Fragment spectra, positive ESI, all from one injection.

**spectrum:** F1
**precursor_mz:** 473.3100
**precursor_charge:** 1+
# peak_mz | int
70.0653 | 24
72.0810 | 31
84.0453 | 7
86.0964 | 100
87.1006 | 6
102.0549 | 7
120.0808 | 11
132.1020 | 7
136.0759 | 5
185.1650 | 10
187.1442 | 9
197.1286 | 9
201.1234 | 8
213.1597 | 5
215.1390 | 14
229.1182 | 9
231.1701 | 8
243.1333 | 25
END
Low-mass fragments fit 120.0808 C8H10N+, 102.0549 C4H8NO2+, 86.0964 C5H12N+, 84.0453 C4H6NO+, 72.0810 C4H10N+, 70.0653 C4H8N+. tR 152 s.

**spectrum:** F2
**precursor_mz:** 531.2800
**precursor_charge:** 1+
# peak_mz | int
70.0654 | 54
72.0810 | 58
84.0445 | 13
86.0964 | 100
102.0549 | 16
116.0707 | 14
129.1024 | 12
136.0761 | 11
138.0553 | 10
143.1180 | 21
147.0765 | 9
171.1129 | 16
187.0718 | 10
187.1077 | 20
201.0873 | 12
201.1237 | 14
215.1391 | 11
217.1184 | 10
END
Low-mass fragments fit 138.0553 C7H8NO2+, 136.0761 C8H10NO+, 116.0707 C5H10NO2+, 102.0549 C4H8NO2+, 86.0964 C5H12N+, 84.0445 C4H6NO+, 72.0810 C4H10N+, 70.0654 C4H8N+. tR 98 s.

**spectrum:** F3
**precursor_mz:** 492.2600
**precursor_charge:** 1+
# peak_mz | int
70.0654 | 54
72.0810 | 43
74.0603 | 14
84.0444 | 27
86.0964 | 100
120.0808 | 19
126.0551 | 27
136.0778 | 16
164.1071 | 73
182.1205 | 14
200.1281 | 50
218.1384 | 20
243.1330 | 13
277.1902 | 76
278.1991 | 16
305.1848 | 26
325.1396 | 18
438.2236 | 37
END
Low-mass fragments fit 120.0808 C8H10N+, 86.0964 C5H12N+, 84.0444 C4H6NO+, 74.0603 C3H8NO+, 72.0810 C4H10N+, 70.0654 C4H8N+. tR 95 s.

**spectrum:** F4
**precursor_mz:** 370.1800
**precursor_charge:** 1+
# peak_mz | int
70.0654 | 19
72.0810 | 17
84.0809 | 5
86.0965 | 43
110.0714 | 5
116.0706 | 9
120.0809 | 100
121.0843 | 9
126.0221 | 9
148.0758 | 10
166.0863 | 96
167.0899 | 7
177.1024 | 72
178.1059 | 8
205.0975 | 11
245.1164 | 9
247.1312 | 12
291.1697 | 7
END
Low-mass fragments fit 120.0809 C8H10N+, 116.0706 C5H10NO2+, 86.0965 C5H12N+, 84.0809 C5H10N+, 72.0810 C4H10N+, 70.0654 C4H8N+. tR 165 s.

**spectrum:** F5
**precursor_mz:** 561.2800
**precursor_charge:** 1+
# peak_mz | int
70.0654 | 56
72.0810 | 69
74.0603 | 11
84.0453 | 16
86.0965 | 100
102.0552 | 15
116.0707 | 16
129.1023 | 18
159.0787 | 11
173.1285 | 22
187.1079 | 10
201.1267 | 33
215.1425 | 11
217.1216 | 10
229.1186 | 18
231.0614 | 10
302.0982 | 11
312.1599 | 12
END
Low-mass fragments fit 116.0707 C5H10NO2+, 102.0552 C4H8NO2+, 86.0965 C5H12N+, 84.0453 C4H6NO+, 74.0603 C3H8NO+, 72.0810 C4H10N+, 70.0654 C4H8N+. tR 102 s.

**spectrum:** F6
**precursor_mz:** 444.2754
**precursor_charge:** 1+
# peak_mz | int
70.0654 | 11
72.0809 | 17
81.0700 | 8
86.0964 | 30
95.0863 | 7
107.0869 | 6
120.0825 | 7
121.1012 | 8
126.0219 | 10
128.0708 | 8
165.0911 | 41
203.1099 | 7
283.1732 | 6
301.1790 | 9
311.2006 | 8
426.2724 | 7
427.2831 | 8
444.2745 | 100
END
Low-mass fragments fit 121.1012 C9H13+, 95.0863 C7H11+, 86.0964 C5H12N+, 81.0700 C6H9+, 72.0809 C4H10N+, 70.0654 C4H8N+. tR 200 s.

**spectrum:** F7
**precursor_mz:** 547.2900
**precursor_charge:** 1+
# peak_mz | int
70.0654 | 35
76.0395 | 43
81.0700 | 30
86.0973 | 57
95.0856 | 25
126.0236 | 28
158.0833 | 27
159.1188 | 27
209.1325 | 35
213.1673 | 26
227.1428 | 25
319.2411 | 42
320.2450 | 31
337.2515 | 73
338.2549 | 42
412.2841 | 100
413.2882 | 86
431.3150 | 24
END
Low-mass fragments fit 95.0856 C7H11+, 86.0973 C5H12N+, 81.0700 C6H9+, 76.0395 C2H6NO2+, 70.0654 C4H8N+. tR 207 s.

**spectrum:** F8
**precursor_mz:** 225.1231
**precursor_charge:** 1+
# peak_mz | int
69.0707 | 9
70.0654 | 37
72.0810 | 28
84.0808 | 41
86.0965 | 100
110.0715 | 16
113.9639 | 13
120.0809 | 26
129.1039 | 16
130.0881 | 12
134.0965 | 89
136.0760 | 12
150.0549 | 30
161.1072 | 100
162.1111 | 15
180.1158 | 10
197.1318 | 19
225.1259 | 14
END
Ion C11H17N2O3+, likely [M+H]+ of C11H16N2O3; structure open. A better scan would help confirm this. Confidence 0.74. tR 88 s.
Annotated peaks: 225.1259: C11H17N2O3+ (precursor); 161.1072: C10H13N2+ loss of CH2O2 + H2O; 150.0549: C8H8NO2+ loss of C3H9NO; 136.0760: C8H10NO+ loss of C3H7NO2; 134.0965: C9H12N+ loss of C2H5NO3; 120.0809: C8H10N+ loss of C3H7NO3; 86.0965: C5H12N+ loss of C6H5NO3; 84.0808: C5H10N+ loss of C6H7NO3; 72.0810: C4H10N+ loss of C7H7NO3; 70.0654: C4H8N+ loss of C7H9NO3; 69.0707: C5H9+ loss of C6H8N2O3

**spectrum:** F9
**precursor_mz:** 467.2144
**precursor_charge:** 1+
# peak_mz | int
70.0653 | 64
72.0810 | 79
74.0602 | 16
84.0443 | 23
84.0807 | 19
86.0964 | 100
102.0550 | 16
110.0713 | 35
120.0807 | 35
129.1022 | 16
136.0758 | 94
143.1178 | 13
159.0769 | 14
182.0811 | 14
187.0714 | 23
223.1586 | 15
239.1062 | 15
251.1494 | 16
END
Low-mass fragments fit 120.0807 C8H10N+, 102.0550 C4H8NO2+, 86.0964 C5H12N+, 84.0807 C5H10N+, 84.0443 C4H6NO+, 74.0602 C3H8NO+, 72.0810 C4H10N+, 70.0653 C4H8N+. tR 97 s.

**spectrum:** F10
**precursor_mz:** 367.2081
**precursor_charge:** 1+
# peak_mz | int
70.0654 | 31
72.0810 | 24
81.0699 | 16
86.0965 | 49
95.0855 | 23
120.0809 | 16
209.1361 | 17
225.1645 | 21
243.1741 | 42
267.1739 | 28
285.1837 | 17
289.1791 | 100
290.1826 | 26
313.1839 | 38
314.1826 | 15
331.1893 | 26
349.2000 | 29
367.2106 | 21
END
Low-mass fragments fit 120.0809 C8H10N+, 95.0855 C7H11+, 86.0965 C5H12N+, 81.0699 C6H9+, 72.0810 C4H10N+, 70.0654 C4H8N+. tR 174 s.

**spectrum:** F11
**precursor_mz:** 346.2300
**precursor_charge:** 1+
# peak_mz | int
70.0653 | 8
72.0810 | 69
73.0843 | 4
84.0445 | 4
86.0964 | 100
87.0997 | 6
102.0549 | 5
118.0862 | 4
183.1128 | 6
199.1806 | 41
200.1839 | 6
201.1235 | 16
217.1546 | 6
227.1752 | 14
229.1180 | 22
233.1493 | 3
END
Low-mass fragments fit 102.0549 C4H8NO2+, 86.0964 C5H12N+, 72.0810 C4H10N+, 70.0653 C4H8N+. tR 86 s.

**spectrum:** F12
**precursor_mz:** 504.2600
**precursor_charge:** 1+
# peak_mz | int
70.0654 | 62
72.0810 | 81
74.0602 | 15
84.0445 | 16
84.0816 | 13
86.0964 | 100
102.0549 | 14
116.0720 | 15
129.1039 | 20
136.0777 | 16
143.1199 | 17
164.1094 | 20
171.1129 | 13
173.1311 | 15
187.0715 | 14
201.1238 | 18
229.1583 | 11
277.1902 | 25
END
Low-mass fragments fit 102.0549 C4H8NO2+, 86.0964 C5H12N+, 84.0816 C5H10N+, 84.0445 C4H6NO+, 74.0602 C3H8NO+, 72.0810 C4H10N+, 70.0654 C4H8N+. tR 107 s.

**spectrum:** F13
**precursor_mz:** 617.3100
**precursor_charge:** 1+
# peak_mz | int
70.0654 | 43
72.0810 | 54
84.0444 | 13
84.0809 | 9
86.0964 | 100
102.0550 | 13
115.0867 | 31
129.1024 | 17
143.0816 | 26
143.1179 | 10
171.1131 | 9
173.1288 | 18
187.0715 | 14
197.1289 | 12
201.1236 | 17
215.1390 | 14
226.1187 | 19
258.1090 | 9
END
Ion formula probably C26H45N6O11+. The call may need more than this one scan. Confidence 0.66. tR 120 s.
Annotated peaks: 258.1090: C10H16N3O5+; 226.1187: C10H16N3O3+; 215.1390: C10H19N2O3+; 201.1236: C9H17N2O3+; 197.1289: C10H17N2O2+; 173.1288: C8H17N2O2+; 171.1131: C8H15N2O2+; 143.1179: C7H15N2O+; 143.0816: C6H11N2O2+; 129.1024: C6H13N2O+; 115.0867: C5H11N2O+; 102.0550: C4H8NO2+; 86.0964: C5H12N+; 84.0809: C5H10N+; 84.0444: C4H6NO+; 72.0810: C4H10N+; 70.0654: C4H8N+

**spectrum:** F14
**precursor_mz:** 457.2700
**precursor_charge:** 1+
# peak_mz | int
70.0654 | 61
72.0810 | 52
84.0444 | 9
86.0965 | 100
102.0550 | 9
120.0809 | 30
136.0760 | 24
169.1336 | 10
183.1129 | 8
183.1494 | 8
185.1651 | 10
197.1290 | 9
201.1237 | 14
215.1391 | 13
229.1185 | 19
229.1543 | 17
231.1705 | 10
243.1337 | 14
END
Low-mass fragments fit 120.0809 C8H10N+, 102.0550 C4H8NO2+, 86.0965 C5H12N+, 84.0444 C4H6NO+, 72.0810 C4H10N+, 70.0654 C4H8N+. Ranked ion formulas (unconfirmed): C26H37N2O5+ (score 0.27, explains 97%). tR 134 s.

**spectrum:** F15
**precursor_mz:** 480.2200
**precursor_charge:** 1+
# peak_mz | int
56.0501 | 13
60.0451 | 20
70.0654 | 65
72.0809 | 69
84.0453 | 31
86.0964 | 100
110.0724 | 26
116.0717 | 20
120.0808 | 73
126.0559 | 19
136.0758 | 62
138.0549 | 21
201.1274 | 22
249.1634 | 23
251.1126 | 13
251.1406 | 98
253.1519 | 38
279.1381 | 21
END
Low-mass fragments fit 126.0559 C6H8NO2+, 120.0808 C8H10N+, 86.0964 C5H12N+, 84.0453 C4H6NO+, 72.0809 C4H10N+, 70.0654 C4H8N+, 60.0451 C2H6NO+, 56.0501 C3H6N+. tR 78 s.

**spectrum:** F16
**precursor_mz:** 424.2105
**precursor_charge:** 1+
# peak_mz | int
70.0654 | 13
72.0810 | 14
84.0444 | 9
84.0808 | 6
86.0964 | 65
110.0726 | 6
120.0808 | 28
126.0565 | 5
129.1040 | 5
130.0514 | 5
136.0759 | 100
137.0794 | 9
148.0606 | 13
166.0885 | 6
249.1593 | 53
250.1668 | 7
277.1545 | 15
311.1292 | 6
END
Tentatively Tyr-Leu-Glu, CC(C)CC(NC(=O)C(N)Cc1ccc(O)cc1)C(=O)NC(CCC(=O)O)C(=O)O or a related isomer (C20H29N3O7, [M+H]+). Confidence 0.52. tR 84 s.
Annotated peaks: 311.1292: C19H19O4+ loss of CH11N3O3; 277.1545: C15H21N2O3+ loss of C5H9NO4; 249.1593: C14H21N2O2+ loss of C6H9NO5; 148.0606: C5H10NO4+; 136.0759: C8H10NO+; 120.0808: C8H10N+; 86.0964: C5H12N+; 84.0808: C5H10N+; 84.0444: C4H6NO+; 72.0810: C4H10N+; 70.0654: C4H8N+
Chance of each structure for C20H29N3O7 [M+H]+: Tyr-Leu-Glu, CC(C)CC(NC(=O)C(N)Cc1ccc(O)cc1)C(=O)NC(CCC(=O)O)C(=O)O (10%); Leu-Tyr-Glu, CC(C)CC(N)C(=O)NC(Cc1ccc(O)cc1)C(=O)NC(CCC(=O)O)C(=O)O (4%); Tyr-Ile-Glu, CCC(C)C(NC(=O)C(N)Cc1ccc(O)cc1)C(=O)NC(CCC(=O)O)C(=O)O (4%); other (82%)

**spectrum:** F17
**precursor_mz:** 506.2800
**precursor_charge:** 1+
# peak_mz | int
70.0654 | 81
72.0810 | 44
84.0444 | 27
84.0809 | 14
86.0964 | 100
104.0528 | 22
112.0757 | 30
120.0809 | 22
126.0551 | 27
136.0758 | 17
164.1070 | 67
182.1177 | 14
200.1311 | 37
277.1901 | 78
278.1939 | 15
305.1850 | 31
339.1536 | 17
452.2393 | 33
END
Low-mass fragments fit 120.0809 C8H10N+, 86.0964 C5H12N+, 84.0809 C5H10N+, 84.0444 C4H6NO+, 72.0810 C4H10N+, 70.0654 C4H8N+. tR 101 s.

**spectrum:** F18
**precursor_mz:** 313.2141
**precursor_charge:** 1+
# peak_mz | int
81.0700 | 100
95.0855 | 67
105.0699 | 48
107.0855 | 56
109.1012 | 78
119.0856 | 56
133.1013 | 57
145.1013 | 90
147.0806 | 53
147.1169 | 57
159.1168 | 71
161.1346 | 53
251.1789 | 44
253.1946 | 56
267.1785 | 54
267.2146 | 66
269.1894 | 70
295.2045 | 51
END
Precursor loses H2O to 295.2045, C2H4O2 to 253.1946. Low-mass fragments fit 159.1168 C12H15+, 147.1169 C11H15+, 145.1013 C11H13+, 133.1013 C10H13+, 119.0856 C9H11+, 109.1012 C8H13+, 107.0855 C8H11+, 105.0699 C8H9+, 95.0855 C7H11+, 81.0700 C6H9+. tR 218 s.

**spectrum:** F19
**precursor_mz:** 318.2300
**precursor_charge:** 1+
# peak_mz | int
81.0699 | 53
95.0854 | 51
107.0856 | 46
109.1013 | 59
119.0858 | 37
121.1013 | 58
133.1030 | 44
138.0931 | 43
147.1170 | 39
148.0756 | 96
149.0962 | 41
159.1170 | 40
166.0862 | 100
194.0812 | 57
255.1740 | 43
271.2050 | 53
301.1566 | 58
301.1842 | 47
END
Low-mass fragments fit 109.1013 C8H13+, 107.0856 C8H11+, 95.0854 C7H11+, 81.0699 C6H9+. tR 212 s.

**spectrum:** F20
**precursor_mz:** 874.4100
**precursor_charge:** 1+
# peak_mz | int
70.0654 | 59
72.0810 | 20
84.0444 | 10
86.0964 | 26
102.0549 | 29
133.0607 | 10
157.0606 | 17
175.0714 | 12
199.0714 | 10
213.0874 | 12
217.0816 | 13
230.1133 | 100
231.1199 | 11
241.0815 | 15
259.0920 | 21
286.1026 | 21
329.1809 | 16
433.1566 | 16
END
Ion C36H60N9O16+, likely [M+H]+ of C36H59N9O16; structure open. Confidence 0.89. tR 121 s.
Annotated peaks: 241.0815: C10H13N2O5+; 231.1199: C7H15N6O3+; 230.1133: C9H16N3O4+; 217.0816: C8H13N2O5+; 175.0714: C6H11N2O4+; 157.0606: C6H9N2O3+; 133.0607: C4H9N2O3+; 102.0549: C4H8NO2+; 86.0964: C5H12N+; 84.0444: C4H6NO+; 72.0810: C4H10N+; 70.0654: C4H8N+

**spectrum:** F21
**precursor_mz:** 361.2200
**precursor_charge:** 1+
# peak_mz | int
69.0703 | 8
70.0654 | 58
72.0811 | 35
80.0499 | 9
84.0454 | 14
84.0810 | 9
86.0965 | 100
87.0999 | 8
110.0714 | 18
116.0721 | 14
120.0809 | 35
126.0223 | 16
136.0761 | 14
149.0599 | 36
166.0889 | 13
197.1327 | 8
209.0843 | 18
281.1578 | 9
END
Low-mass fragments fit 136.0761 C8H10NO+, 120.0809 C8H10N+, 86.0965 C5H12N+, 84.0810 C5H10N+, 84.0454 C4H6NO+, 80.0499 C5H6N+, 72.0811 C4H10N+, 70.0654 C4H8N+, 69.0703 C5H9+. tR 155 s.

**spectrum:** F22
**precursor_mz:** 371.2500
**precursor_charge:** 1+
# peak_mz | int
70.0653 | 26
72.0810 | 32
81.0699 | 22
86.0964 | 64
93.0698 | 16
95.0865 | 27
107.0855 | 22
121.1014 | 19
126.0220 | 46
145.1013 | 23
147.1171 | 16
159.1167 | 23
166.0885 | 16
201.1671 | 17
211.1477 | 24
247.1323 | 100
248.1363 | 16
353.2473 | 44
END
Low-mass fragments fit 159.1167 C12H15+, 147.1171 C11H15+, 145.1013 C11H13+, 121.1014 C9H13+, 107.0855 C8H11+, 95.0865 C7H11+, 93.0698 C7H9+, 86.0964 C5H12N+, 81.0699 C6H9+, 72.0810 C4H10N+, 70.0653 C4H8N+. tR 183 s.

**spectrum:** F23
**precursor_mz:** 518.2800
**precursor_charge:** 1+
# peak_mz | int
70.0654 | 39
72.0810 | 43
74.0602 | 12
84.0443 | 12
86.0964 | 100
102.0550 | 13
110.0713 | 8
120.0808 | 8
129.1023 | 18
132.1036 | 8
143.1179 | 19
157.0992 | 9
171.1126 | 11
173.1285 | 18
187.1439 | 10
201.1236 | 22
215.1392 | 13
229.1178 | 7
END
Low-mass fragments fit 120.0808 C8H10N+, 102.0550 C4H8NO2+, 86.0964 C5H12N+, 84.0443 C4H6NO+, 74.0602 C3H8NO+, 72.0810 C4H10N+, 70.0654 C4H8N+. tR 119 s.

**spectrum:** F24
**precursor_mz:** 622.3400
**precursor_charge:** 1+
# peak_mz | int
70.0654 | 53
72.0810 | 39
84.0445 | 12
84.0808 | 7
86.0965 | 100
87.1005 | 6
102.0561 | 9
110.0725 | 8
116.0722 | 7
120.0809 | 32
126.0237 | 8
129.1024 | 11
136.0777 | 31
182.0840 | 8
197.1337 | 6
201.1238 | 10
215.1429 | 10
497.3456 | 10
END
Low-mass fragments fit 120.0809 C8H10N+, 102.0561 C4H8NO2+, 86.0965 C5H12N+, 84.0808 C5H10N+, 84.0445 C4H6NO+, 72.0810 C4H10N+, 70.0654 C4H8N+. tR 163 s.

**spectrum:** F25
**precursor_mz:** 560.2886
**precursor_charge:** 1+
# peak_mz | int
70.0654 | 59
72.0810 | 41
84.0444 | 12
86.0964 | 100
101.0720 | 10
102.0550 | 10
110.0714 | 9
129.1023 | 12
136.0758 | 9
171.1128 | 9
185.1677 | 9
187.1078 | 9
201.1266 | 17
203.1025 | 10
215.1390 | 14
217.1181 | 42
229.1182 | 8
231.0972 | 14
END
Ion formula probably C24H42N5O10+. A better scan would help confirm this. Confidence 0.84. tR 117 s.
Annotated peaks: 231.0972: C9H15N2O5+; 229.1182: C10H17N2O4+; 217.1181: C9H17N2O4+; 215.1390: C10H19N2O3+; 203.1025: C8H15N2O4+; 201.1266: C14H17O+; 187.1078: C8H15N2O3+; 171.1128: C8H15N2O2+; 136.0758: C8H10NO+; 129.1023: C6H13N2O+; 110.0714: C5H8N3+; 102.0550: C4H8NO2+; 101.0720: C4H9N2O+; 86.0964: C5H12N+; 84.0444: C4H6NO+; 72.0810: C4H10N+; 70.0654: C4H8N+

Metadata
Species: Mus musculus
Acquired on: Q Exactive
Genotype: Ldlr knockout
Medium: high-fat diet
Material: feces
Method: RPLC positive mode Q Exactive
Health: healthy
Treatment: air (control)
Time: age 12.5 weeks
Study: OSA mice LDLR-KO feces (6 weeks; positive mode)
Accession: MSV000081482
